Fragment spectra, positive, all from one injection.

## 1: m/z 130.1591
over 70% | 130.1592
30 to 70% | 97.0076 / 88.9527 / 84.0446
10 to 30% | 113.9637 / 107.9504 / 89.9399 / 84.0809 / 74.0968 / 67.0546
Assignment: Precursor loses C4H8 to 74.0968. Composition C8H20N+; not identified further. This scan alone may not settle the call. Much of the strong signal is not assigned to this ion. Retention time: 1.1 min.

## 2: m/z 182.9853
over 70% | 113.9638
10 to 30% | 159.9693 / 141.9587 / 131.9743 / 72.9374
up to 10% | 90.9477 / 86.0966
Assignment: Reads as inorganic or metal-containing ion. (p = 0.80). Retention time: 1.1 min.

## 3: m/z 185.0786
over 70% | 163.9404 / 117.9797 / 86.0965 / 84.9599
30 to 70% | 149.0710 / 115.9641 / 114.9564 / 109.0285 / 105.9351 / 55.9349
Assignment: Low-mass fragments fit 109.0285 C6H5O2+. Retention time: 1.1 min.

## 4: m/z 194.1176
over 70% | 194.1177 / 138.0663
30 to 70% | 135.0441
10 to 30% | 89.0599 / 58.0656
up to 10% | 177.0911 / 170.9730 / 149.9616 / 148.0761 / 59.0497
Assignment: Precursor loses C3H9N to 135.0441. Main product ions: 177.0911 C11H13O2+, 148.0761 C9H10NO+, 135.0441 C8H7O2+, 59.0497 C3H7O+, 58.0656 C3H8N+. C11H16NO2+; most likely C11H15NO2 as [M+H]+. No structure assigned. (p = 0.81). Retention time: 1.1 min.
Possible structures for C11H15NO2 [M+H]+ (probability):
- 1,3-Benzodioxolylbutanamine, CCC(N)Cc1ccc2c(c1)OCO2: 0.14
- CC(N)CCc1ccc2cc1OCO2: 0.09
- 4-(1,3-benzodioxol-4-yl)butan-2-amine, CC(N)CCc1cccc2c1OCO2: 0.06
- not listed: 0.71

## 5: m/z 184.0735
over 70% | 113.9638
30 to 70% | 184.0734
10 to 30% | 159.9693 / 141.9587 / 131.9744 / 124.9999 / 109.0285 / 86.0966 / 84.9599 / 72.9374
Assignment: Precursor loses C3H9N to 124.9999, H3PO4 to 86.0966. Fragment formulas: 124.9999 C2H6O4P+, 86.0966 C5H12N+. Composition C5H15NO4P+; not identified further. Much of the strong signal is not assigned to this ion. Retention time: 1.1 min.

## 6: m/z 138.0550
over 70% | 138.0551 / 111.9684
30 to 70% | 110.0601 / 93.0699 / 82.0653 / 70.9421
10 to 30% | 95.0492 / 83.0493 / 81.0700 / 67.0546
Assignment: Precursor loses CO to 110.0601, HNCO to 95.0492. Assigned ions: 110.0601 C6H8NO+, 95.0492 C6H7O+, 82.0653 C5H8N+, 67.0546 C5H7+. Composition C7H8NO2+; not identified further. Retention time: 1.2 min.

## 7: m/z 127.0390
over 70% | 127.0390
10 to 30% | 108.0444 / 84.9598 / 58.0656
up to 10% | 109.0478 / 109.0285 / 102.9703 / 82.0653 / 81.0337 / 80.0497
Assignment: Precursor loses H2O to 109.0285, CH2O2 to 81.0337. Fragment formulas: 109.0285 C6H5O2+, 81.0337 C5H5O+. Composition C6H7O3+; not identified further. Retention time: 1.2 min.

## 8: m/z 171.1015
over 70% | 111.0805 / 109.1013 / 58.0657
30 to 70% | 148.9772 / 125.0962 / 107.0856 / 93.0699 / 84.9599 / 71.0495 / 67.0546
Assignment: Precursor loses CH2O2 to 125.0962, C2H4O2 to 111.0805, CH2O2 + H2O to 107.0856. Main product ions: 111.0805 C7H11O+, 109.1013 C8H13+, 107.0856 C8H11+, 67.0546 C5H7+. C9H15O3+; most likely C9H14O3 as [M+H]+. No structure assigned. (p = 0.75). Retention time: 1.2 min.

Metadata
Species: Homo sapiens
Acquired on: Q Exactive
This injection: material: human milk
